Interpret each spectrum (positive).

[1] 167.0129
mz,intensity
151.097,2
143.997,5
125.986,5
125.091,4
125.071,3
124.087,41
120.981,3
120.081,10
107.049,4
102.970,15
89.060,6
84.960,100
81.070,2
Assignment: Probably not a sample metabolite as such: calcium adduct ion, CaC5H7N2O2+. Eluted at 6.2 min.

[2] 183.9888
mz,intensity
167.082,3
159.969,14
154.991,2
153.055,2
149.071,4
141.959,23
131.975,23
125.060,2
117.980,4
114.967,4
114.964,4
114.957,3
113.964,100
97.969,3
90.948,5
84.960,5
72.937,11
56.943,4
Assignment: Likely inorganic or metal-containing ion. Eluted at 1.5 min.

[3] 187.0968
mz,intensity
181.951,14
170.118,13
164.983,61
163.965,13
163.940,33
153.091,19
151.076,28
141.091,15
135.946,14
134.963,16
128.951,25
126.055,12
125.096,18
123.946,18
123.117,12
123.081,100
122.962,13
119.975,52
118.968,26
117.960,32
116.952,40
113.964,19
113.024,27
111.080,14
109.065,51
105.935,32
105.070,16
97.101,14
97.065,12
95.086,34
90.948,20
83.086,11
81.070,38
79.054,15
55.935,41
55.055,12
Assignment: Likely formula C9H14O4 ([M+H]+, ion C9H15O4+). Some main peaks are unassigned, so the spectrum may be mixed. Eluted at 0.3 min.

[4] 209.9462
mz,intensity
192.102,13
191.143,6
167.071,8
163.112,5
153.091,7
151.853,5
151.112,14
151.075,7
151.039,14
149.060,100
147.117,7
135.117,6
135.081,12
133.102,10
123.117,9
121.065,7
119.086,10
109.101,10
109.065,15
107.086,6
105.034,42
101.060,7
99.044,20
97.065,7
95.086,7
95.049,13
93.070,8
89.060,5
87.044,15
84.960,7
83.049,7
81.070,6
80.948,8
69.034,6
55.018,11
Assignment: Not annotated. Eluted at 1.6 min.

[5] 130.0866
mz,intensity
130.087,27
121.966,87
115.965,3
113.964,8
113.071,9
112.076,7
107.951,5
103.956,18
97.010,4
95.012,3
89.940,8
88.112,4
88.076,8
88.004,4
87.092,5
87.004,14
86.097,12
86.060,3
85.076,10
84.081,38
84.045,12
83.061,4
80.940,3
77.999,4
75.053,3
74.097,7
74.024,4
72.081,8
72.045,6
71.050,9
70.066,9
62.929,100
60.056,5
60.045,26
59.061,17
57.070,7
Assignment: Likely formula C6H11NO2 ([M+H]+, ion C6H12NO2+). Some main peaks are unassigned, so the spectrum may be mixed. Eluted at 6.8 min.

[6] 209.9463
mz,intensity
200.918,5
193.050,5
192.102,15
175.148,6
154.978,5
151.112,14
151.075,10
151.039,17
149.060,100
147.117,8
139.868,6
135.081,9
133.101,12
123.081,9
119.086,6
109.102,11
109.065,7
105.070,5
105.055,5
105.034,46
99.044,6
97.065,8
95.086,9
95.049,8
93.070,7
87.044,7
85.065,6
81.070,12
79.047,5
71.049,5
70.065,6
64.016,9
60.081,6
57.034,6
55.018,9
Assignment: Not annotated. Eluted at 1.0 min.

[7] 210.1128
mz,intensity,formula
210.113,60,C11H16NO3+ (precursor)
193.123,8,
192.103,18,C11H14NO2+ (H2O lost)
153.091,11,C9H13O2+ (C2H3NO lost)
151.112,14,C10H15O+ (CHNO2 lost)
151.039,34,C8H7O3+ (C3H9N lost)
150.063,7,
149.060,100,C9H9O2+ (C2H7NO lost)
137.060,9,C8H9O2+ (C3H7NO lost)
133.102,14,C10H13+ (CH3NO3 lost)
123.081,13,C8H11O+ (C3H5NO2 lost)
113.964,8,
109.101,20,C8H13+
109.065,18,C7H9O+
107.086,11,C8H11+
105.034,39,C7H5O+
99.044,18,C5H7O2+
95.049,9,C6H7O+
93.070,11,C7H9+
89.085,6,
89.060,9,
87.044,14,C4H7O2+
86.097,6,C5H12N+
83.049,8,C5H7O+
70.066,8,C4H8N+
69.983,7,
69.070,6,C5H9+
64.016,7,
60.081,7,C3H10N+
57.034,6,C3H5O+
55.018,9,C3H3O+
52.976,5,
Assignment: Tentatively N,N-bis(2-hydroxyethyl)benzamide, O=C(c1ccccc1)N(CCO)CCO (C11H15NO3, [M+H]+). Eluted at 9.4 min.
Chance of each structure for C11H15NO3 [M+H]+: N,N-bis(2-hydroxyethyl)benzamide, O=C(c1ccccc1)N(CCO)CCO: 0.63; other: 0.37

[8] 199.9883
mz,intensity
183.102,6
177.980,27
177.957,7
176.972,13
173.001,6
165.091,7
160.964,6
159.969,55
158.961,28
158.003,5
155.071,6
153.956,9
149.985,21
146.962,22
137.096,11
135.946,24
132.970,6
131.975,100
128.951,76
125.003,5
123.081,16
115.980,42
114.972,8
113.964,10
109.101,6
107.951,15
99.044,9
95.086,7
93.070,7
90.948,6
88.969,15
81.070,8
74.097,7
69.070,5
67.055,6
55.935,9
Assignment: Likely inorganic or metal-containing ion. Eluted at 2.3 min.

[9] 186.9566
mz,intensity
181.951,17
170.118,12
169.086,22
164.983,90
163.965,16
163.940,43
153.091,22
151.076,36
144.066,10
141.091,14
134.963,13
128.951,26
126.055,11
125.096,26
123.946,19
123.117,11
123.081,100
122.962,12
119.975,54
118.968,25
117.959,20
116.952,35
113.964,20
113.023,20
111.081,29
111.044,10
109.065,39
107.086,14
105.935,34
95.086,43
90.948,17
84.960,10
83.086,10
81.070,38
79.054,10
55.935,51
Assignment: Likely inorganic or metal-containing ion. Eluted at 1.4 min.

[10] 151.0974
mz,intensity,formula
151.098,100,C7H11N4+ (precursor)
135.092,8,
135.080,8,C7H9N3+•
134.072,21,C7H8N3+ (NH3 lost)
134.061,11,
133.076,10,
124.087,32,C6H10N3+ (HCN lost)
124.076,16,
122.071,10,C6H8N3+ (CH3N lost)
112.100,7,
112.087,26,C5H10N3+ (C2HN lost)
111.092,13,C6H11N2+ (CN2 lost)
111.079,72,
110.071,63,C5H8N3+ (C2H3N lost)
110.060,8,
109.076,19,C6H9N2+ (CH2N2 lost)
109.064,9,C5H7N3+•
107.085,9,
105.070,8,
97.076,7,C5H9N2+ (C2H2N2 lost)
95.061,10,C5H7N2+ (C2H4N2 lost)
93.045,13,C5H5N2+ (C2H6N2 lost)
91.891,9,
89.060,53,
83.061,16,C4H7N2+ (C3H4N2 lost)
82.945,10,
69.045,11,C3H5N2+ (C4H6N2 lost)
68.050,8,C4H6N+ (C3H5N3 lost)
61.924,6,
55.903,6,
Assignment: Best ion formula, uncertain: C7H11N4+. Eluted at 6.9 min.

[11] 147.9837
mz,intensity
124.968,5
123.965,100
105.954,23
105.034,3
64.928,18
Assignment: Likely inorganic or metal-containing ion. Eluted at 2.7 min.

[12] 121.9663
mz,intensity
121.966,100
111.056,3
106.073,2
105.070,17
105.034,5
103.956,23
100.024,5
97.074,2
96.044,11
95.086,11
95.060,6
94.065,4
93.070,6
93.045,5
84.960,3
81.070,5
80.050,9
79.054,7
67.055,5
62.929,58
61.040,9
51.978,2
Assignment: Precursor loses H2O to 103.956. Eluted at 1.1 min.

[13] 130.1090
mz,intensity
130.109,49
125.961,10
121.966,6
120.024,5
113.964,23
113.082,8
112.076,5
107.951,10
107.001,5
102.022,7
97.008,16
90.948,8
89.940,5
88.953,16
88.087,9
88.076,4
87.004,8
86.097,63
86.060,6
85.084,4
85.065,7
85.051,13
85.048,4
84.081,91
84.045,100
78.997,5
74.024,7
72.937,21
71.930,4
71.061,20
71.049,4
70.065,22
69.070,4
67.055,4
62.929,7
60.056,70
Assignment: Likely formula C4H11N5 ([M+H]+, ion C4H12N5+). Some main peaks are unassigned, so the spectrum may be mixed. Eluted at 0.3 min.

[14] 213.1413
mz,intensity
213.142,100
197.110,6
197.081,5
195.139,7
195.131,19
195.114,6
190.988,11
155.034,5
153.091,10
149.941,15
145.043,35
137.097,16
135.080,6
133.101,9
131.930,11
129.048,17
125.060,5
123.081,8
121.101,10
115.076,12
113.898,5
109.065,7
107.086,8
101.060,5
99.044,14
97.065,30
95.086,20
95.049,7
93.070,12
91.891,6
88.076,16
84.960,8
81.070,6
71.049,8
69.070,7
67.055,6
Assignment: Precursor loses H2O to 195.131. Small ions: 121.101 C9H13+, 107.086 C8H11+, 95.086 C7H11+, 93.070 C7H9+, 81.070 C6H9+, 69.070 C5H9+, 67.055 C5H7+. Eluted at 3.3 min.

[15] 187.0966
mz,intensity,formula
170.118,13,
169.086,17,C9H13O3+ (H2O lost)
164.983,100,
163.988,9,
163.965,16,
163.940,12,
153.091,24,
151.076,25,C9H11O2+ (2 H2O lost)
141.091,17,C8H13O2+ (CH2O2 lost)
134.963,11,
133.102,16,
127.075,17,C7H11O2+ (C2H4O2 lost)
125.096,45,C8H13O+ (CH2O3 lost)
124.084,10,
123.081,71,C8H11O+ (CH2O2 + H2O lost)
122.961,15,
119.976,42,
118.968,25,
117.960,18,
116.952,26,
113.024,10,C5H5O3+ (C4H10O lost)
111.081,54,C7H11O+ (C2H4O3 lost)
111.044,15,C6H7O2+ (C3H8O2 lost)
109.065,47,C7H9O+ (C2H6O3 lost)
107.086,13,C8H11+ (CH4O4 lost)
105.935,14,
105.070,12,C8H9+ (CH6O4 lost)
99.081,12,C6H11O+ (C3H4O3 lost)
97.065,13,C6H9O+ (C3H6O3 lost)
95.086,30,C7H11+ (C2H4O4 lost)
93.070,17,C7H9+ (C2H6O4 lost)
85.065,11,C5H9O+
81.070,41,C6H9+
79.055,17,C6H7+
71.049,17,C4H7O+
55.935,9,
Assignment: Likely formula C9H14O4 ([M+H]+, ion C9H15O4+). Eluted at 2.9 min.

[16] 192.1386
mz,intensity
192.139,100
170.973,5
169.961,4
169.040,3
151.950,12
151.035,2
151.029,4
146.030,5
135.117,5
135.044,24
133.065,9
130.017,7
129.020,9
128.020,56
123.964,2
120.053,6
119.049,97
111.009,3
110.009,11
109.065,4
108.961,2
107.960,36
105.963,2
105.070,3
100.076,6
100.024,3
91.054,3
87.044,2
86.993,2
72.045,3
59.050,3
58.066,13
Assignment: Likely DEET, CCN(CC)C(=O)c1cccc(C)c1 (C12H17NO, [M+H]+). Eluted at 4.0 min.

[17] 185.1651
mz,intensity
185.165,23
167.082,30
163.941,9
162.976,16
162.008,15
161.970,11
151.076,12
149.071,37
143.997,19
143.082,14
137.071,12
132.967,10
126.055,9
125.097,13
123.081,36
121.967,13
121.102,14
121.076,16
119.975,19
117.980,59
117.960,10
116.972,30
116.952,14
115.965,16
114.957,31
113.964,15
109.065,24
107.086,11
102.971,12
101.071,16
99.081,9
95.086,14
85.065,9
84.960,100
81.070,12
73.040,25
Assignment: Small ions: 125.097 C8H13O+, 101.071 C4H9N2O+, 99.081 C6H11O+, 95.086 C7H11+, 85.065 C5H9O+, 81.070 C6H9+, 73.040 C2H5N2O+. Eluted at 3.0 min.

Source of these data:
Mass spectrometer: Q Exactive
Study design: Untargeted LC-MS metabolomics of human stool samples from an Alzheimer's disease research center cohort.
Run details: run type: blank
Title: U19 Stanford ADRC Samples
Accession: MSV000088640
